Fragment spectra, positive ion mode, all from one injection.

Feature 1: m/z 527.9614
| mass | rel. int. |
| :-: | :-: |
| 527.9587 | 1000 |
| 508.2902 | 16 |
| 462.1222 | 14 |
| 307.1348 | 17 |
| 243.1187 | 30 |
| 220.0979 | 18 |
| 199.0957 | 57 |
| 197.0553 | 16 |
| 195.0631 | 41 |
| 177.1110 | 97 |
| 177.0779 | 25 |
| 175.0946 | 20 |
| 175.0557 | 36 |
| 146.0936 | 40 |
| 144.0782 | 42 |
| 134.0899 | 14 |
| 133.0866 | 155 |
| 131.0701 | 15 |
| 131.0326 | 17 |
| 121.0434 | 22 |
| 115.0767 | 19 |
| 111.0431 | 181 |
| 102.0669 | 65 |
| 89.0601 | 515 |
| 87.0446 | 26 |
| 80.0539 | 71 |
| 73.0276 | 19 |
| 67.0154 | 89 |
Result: Unknown. Retention 735 s.

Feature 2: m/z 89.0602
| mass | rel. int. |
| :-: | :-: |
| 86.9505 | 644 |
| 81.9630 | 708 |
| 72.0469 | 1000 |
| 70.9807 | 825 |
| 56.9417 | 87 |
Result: Ion formula probably C4H9O2+. Some main peaks are unassigned, so the spectrum may be mixed. Retention 767 s.

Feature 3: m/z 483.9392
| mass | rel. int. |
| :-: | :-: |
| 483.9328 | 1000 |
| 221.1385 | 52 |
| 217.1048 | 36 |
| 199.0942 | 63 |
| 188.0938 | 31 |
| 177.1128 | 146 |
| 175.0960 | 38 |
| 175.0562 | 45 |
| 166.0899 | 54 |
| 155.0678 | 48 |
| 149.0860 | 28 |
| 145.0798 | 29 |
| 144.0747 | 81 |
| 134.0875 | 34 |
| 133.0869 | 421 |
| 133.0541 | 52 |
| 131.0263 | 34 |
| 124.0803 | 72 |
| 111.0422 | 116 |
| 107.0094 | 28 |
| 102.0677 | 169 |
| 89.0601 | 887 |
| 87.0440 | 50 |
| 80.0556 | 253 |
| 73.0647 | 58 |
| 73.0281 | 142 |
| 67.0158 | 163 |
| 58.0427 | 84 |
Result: Unknown. Retention 722 s.

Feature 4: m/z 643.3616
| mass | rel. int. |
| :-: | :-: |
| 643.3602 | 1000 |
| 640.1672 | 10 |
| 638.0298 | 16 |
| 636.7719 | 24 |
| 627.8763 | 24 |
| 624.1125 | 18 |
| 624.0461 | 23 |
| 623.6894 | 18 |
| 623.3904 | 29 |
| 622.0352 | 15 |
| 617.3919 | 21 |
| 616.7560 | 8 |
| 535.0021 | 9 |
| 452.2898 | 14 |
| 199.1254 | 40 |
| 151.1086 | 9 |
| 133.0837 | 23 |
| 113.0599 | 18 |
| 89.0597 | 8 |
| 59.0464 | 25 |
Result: Unassigned. Retention 765 s.

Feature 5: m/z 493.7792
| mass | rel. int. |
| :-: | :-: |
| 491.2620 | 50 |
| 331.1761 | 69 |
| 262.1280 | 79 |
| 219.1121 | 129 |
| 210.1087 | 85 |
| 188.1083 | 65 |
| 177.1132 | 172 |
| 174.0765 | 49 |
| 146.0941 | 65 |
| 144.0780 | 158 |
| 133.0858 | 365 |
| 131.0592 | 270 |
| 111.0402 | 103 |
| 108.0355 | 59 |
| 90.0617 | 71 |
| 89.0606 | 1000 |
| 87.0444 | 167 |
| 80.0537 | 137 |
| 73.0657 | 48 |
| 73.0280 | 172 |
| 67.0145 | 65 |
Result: Not annotated. Retention 767 s.

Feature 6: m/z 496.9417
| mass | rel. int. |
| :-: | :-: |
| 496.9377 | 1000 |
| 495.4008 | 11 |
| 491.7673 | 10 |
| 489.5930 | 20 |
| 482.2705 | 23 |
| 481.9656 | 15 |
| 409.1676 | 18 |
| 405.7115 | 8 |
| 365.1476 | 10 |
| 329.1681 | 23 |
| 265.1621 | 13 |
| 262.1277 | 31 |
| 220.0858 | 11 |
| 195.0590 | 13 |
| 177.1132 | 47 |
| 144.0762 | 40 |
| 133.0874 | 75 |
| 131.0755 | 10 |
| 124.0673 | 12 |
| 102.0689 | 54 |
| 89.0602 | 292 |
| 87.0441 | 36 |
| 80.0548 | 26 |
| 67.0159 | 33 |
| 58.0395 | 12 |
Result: Not annotated. Retention 725 s.

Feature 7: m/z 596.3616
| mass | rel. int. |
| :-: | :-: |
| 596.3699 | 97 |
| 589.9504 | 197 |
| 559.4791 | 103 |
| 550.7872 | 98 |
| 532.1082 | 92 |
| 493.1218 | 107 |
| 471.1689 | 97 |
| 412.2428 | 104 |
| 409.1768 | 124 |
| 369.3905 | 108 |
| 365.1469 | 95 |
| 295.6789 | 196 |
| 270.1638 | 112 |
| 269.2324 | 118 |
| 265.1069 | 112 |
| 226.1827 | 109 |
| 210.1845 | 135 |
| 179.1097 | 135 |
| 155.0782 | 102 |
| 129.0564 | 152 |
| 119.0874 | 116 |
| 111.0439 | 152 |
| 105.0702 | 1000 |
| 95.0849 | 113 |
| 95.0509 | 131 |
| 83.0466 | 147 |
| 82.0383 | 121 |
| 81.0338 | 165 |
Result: No annotation. Retention 804 s.

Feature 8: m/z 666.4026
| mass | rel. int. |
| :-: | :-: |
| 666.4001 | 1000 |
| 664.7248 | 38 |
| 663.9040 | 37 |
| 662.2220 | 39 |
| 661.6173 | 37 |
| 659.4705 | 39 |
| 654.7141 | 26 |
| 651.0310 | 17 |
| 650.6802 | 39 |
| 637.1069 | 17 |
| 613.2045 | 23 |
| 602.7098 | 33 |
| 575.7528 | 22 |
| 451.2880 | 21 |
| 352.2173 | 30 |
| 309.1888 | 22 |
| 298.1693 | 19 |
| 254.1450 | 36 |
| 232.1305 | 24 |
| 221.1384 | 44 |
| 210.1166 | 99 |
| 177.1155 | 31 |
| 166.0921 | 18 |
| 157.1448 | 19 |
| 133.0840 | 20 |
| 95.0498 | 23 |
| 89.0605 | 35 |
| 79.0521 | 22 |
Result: No confident match or formula. Retention 773 s.

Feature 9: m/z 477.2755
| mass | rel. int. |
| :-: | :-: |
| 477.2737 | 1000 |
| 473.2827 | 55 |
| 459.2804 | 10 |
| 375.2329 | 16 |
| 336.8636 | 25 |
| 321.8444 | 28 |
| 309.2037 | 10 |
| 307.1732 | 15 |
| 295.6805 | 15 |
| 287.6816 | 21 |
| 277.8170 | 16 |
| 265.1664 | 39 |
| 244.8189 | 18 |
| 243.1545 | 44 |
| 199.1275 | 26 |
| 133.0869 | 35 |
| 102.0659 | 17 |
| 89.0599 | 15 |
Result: Unknown. Retention 766 s.

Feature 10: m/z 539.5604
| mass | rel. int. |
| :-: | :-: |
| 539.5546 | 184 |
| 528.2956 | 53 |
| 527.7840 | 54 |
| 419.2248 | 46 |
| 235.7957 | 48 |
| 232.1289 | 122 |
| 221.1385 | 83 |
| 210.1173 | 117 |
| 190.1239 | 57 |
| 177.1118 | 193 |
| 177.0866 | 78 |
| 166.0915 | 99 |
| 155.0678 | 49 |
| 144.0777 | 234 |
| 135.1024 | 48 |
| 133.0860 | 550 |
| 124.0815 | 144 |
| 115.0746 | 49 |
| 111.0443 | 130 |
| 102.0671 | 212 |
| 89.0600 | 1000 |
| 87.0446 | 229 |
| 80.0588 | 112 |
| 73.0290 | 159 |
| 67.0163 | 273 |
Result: No annotation. Retention 779 s.

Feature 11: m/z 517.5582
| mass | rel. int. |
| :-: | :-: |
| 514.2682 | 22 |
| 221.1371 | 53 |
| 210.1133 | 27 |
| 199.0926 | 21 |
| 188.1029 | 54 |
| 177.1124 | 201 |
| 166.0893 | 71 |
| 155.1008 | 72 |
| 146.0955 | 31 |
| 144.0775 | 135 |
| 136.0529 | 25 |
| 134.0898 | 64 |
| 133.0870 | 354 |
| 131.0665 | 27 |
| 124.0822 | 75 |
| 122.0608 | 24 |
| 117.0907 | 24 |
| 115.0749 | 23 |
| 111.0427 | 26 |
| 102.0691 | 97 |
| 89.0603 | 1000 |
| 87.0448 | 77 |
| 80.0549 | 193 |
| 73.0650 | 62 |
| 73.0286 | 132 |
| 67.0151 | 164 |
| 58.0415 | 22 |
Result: Unassigned. Retention 774 s.

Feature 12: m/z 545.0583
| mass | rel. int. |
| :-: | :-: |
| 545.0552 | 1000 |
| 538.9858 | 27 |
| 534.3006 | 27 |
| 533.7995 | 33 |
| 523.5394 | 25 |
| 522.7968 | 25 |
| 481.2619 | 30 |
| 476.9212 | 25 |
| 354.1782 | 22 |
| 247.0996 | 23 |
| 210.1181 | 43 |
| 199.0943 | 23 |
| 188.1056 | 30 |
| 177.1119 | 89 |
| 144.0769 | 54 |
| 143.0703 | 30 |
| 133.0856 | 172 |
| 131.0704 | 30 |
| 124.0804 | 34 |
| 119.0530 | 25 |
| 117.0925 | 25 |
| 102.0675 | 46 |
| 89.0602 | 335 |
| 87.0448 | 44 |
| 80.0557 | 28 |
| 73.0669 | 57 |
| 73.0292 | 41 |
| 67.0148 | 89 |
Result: Unknown. Retention 779 s.

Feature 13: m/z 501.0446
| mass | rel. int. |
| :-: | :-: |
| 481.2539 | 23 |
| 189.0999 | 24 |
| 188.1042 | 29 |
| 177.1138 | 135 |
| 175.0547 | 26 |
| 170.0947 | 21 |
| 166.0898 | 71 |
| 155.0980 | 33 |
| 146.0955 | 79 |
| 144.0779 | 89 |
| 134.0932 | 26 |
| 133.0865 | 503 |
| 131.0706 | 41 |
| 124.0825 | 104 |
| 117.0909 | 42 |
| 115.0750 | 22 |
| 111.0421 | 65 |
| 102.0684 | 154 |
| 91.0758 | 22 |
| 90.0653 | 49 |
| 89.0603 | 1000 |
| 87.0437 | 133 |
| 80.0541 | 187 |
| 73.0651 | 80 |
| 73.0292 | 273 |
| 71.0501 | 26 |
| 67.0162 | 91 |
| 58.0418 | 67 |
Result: Not annotated. Retention 770 s.

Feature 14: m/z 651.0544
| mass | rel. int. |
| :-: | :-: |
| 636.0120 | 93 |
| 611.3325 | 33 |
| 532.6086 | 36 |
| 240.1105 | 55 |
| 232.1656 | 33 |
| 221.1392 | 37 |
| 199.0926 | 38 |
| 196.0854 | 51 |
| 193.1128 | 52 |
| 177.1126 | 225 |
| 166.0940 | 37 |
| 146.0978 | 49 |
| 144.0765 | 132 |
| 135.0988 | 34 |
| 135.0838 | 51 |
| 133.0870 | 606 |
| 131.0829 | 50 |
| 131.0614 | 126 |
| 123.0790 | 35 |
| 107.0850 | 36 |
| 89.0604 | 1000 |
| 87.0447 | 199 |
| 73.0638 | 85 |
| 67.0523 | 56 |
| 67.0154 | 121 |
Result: No annotation. Retention 769 s.

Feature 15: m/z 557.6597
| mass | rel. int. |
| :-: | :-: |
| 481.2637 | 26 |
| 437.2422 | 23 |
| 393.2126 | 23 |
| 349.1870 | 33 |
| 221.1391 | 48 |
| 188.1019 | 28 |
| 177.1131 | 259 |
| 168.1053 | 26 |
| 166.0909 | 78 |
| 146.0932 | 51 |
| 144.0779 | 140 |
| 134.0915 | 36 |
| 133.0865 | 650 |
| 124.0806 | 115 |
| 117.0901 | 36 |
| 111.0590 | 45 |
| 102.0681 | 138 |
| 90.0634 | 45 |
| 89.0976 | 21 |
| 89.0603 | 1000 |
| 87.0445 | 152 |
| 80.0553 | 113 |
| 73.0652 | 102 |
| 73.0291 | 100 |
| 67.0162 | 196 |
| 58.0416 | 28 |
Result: No confident match or formula. Retention 744 s.

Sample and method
Organism or sample type: Mus musculus
Instrument: 6545 Q-TOF LC/MS
Run details: extract: chloroform-methanol-water (1:3:1); material: bronchoalveolar lavage fluid; treatment: LPS-induced ARDS, no EV; health: ARDS model; latitude and longitude as deposited: 40.00 N, 83.02 W
Data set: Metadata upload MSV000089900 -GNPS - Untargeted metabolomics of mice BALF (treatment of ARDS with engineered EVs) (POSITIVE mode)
